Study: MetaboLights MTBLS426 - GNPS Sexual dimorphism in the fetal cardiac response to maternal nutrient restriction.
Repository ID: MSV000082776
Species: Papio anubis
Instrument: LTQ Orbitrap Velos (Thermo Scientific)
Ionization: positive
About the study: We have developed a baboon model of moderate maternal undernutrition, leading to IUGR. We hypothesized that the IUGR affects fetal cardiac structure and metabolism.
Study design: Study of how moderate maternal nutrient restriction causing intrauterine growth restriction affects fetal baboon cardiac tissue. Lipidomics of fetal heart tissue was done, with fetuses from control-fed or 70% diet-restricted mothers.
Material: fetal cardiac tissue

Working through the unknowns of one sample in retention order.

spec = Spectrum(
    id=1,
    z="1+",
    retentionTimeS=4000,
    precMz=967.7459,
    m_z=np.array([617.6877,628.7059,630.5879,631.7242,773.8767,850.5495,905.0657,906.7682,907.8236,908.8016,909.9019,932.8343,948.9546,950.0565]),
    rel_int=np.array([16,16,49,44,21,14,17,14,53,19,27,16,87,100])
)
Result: Best ion formula, uncertain: C62H99N2O6+. Another ion of the same compound would help confirm this.

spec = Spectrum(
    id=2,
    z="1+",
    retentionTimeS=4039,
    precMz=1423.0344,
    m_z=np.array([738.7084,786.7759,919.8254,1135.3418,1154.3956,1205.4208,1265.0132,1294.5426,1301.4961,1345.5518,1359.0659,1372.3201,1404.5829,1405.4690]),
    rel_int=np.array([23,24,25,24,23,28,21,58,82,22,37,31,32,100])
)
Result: Best ion formula, uncertain: C77H150NO17P2+.

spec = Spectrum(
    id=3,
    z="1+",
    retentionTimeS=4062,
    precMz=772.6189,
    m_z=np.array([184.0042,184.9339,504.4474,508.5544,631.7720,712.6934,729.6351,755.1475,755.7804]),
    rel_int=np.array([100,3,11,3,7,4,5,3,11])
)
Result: Best ion formula, uncertain: C44H87NO7P+.

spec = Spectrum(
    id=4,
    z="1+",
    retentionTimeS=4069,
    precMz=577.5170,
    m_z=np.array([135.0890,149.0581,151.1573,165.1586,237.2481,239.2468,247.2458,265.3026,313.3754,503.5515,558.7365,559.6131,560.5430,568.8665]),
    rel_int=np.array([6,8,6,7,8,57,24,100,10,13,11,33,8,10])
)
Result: Ion formula C37H69O4+; adduct and structure open. A better scan would help confirm this. Much of the strong signal is not assigned to this ion.

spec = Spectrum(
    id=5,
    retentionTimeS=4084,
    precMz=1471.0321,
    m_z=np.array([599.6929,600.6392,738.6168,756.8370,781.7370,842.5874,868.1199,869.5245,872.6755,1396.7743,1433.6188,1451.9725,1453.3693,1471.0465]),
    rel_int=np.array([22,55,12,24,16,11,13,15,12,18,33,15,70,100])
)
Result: Best ion formula, uncertain: C81H150NO17P2+. Much of the strong signal is not assigned to this ion.

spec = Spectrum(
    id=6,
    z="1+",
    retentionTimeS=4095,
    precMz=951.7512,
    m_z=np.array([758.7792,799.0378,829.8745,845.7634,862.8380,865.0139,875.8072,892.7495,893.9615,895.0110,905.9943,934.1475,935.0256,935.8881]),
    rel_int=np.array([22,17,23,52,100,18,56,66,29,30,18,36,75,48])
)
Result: Best ion formula, uncertain: C55H104N2O8P+. Much of the strong signal is not assigned to this ion.

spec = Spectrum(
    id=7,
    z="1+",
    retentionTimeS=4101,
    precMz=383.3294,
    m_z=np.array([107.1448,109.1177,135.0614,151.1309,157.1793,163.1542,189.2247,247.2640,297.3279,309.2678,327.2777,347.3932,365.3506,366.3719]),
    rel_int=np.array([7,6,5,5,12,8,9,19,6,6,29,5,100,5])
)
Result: Best ion formula, uncertain: C27H43O+. A better scan would help confirm this. Much of the strong signal is not assigned to this ion.

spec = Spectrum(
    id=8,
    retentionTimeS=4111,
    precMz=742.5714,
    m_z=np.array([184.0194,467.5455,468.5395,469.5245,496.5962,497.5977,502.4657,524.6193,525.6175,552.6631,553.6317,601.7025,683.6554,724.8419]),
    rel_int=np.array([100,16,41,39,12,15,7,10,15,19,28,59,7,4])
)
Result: Best ion formula, uncertain: C42H81NO7P+. Much of the strong signal is not assigned to this ion.

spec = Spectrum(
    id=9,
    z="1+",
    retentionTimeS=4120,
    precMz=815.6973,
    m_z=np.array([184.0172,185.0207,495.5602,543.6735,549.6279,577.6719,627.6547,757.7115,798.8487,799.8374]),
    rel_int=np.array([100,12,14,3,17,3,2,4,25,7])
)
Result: Best ion formula, uncertain: C47H96N2O6P+.

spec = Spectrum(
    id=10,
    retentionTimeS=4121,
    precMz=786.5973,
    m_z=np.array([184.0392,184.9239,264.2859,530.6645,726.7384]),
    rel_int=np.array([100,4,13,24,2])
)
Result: Best ion formula, uncertain: C44H85NO8P+.
Assigned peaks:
- 184.0392 C11H6NO2+

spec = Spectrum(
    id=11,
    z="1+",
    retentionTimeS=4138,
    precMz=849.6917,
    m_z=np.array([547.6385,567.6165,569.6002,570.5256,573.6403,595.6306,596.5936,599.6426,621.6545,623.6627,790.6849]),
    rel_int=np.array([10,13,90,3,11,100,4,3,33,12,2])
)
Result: Ion formula C53H94NaO6+; adduct and structure open. A better scan would help confirm this.

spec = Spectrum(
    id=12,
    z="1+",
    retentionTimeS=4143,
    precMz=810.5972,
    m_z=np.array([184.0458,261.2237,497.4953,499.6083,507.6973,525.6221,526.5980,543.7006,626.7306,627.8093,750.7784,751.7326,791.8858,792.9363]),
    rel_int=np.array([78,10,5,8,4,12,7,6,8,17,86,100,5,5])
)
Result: Best ion formula, uncertain: C46H85NO8P+. Much of the strong signal is not assigned to this ion.

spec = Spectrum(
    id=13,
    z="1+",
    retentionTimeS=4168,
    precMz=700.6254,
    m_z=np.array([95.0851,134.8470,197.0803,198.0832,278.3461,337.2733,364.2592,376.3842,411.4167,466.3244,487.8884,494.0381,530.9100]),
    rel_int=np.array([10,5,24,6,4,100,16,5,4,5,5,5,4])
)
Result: Tentative formulas, best first: C45H82NO4+, score 0.13. Small ions: 95.0851 C7H11+.

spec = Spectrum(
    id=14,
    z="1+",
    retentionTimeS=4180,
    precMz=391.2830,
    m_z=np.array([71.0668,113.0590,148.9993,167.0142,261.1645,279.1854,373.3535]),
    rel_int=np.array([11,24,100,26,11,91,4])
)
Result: Best ion formula, uncertain: C24H39O4+. Possibly formed in the source. Much of the strong signal is not assigned to this ion.

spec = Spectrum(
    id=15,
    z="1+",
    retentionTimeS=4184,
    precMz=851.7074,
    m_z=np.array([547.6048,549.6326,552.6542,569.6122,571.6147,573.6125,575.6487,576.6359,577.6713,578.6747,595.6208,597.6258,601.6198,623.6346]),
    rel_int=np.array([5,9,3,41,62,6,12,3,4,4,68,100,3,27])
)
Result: Ion formula C53H96NaO6+; adduct and structure open. A better scan would help confirm this.

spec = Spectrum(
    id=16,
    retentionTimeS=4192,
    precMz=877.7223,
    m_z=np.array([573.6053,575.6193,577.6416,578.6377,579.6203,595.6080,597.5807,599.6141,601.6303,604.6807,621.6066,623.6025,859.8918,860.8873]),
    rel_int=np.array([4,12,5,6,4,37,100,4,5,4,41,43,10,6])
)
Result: Ion formula C55H98NaO6+; adduct and structure open. A better scan would help confirm this.

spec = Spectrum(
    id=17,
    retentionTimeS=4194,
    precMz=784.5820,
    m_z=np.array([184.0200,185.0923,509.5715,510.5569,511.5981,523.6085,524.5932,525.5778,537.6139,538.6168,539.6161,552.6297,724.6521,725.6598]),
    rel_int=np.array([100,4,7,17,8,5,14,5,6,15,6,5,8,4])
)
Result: Best ion formula, uncertain: C44H83NO8P+.

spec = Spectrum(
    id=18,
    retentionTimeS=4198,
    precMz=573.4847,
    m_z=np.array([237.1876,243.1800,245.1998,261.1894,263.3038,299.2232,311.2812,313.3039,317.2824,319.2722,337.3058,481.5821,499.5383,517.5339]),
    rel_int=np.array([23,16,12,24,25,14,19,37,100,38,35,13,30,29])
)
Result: Best ion formula, uncertain: C37H65O4+. Much of the strong signal is not assigned to this ion.

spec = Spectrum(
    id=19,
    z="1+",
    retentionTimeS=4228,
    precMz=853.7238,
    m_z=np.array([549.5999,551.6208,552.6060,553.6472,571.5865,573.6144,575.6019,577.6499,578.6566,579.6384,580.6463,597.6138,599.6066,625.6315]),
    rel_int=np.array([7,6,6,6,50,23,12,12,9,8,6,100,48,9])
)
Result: Likely formula C53H98O6 ([M+Na]+, ion C53H98NaO6+). Likely class: Glycerolipids. A better scan would help confirm this.
Assigned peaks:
- 599.6066 C40H80NaO+
- 597.6138 C39H81O3+

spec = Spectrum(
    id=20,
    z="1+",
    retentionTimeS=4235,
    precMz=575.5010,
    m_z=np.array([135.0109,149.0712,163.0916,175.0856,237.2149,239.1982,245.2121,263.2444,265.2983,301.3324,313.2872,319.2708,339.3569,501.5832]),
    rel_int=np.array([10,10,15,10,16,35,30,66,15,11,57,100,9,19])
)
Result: Ion formula C37H67O4+; adduct and structure open. A better scan would help confirm this. Much of the strong signal is not assigned to this ion.

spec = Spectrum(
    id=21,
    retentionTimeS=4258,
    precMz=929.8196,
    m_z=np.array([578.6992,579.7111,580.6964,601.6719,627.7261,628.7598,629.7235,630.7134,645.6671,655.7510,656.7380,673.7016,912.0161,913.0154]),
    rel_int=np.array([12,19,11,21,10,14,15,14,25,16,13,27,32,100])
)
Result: Best ion formula, uncertain: C58H109N2O6+. Another ion of the same compound would help confirm this.

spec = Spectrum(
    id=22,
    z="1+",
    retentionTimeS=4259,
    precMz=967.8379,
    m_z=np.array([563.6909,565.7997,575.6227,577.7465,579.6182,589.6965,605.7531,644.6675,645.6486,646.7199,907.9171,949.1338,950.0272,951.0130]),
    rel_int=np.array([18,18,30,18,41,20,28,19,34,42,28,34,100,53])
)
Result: Best ion formula, uncertain: C61H111N2O6+. Another ion of the same compound would help confirm this.

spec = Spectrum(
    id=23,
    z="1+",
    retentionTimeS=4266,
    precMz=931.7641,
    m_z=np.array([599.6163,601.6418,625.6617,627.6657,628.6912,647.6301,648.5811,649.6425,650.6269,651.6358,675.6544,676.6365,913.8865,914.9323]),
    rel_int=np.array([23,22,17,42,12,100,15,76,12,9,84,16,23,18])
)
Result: Best ion formula, uncertain: C59H104NaO6+. Another ion of the same compound would help confirm this.

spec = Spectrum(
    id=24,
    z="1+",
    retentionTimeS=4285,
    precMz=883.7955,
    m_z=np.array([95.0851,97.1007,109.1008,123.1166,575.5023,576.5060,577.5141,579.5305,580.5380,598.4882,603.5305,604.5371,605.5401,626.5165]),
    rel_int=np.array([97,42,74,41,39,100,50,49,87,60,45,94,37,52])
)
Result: Small ions: 123.1166 C9H15+, 109.1008 C8H13+, 97.1007 C7H13+, 95.0851 C7H11+.

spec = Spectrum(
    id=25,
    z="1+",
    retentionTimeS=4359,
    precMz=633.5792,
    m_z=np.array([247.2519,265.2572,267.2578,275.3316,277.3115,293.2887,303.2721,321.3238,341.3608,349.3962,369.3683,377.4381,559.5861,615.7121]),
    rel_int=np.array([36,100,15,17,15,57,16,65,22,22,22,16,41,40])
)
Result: Best ion formula, uncertain: C41H77O4+. A better scan would help confirm this. Much of the strong signal is not assigned to this ion.

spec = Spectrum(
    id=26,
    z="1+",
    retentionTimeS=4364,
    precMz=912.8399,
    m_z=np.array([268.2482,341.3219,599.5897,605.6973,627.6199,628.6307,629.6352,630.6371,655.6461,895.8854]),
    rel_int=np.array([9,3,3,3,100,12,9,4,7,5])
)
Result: Best ion formula, uncertain: C59H110NO5+. A better scan would help confirm this.

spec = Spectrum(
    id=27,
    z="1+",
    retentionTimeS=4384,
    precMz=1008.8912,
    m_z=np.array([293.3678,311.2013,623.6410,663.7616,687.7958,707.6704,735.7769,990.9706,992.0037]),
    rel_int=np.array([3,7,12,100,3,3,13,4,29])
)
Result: Best ion formula, uncertain: C65H118NO6+.

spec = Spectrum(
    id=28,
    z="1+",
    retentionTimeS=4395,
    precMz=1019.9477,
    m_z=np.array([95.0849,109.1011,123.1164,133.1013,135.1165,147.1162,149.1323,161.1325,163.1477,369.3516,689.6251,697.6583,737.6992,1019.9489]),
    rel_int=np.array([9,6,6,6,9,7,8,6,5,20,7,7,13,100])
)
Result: Small ions: 163.1477 C12H19+, 161.1325 C12H17+, 149.1323 C11H17+, 147.1162 C11H15+, 135.1165 C10H15+, 133.1013 C10H13+, 123.1164 C9H15+, 109.1011 C8H13+, 95.0849 C7H11+.

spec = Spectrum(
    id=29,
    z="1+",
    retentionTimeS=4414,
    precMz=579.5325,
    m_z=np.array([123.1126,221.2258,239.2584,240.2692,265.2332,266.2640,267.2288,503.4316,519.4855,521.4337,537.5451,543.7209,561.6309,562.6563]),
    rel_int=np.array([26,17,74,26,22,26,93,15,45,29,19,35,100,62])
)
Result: Ion formula C37H71O4+; adduct and structure open. A better scan would help confirm this. Much of the strong signal is not assigned to this ion.
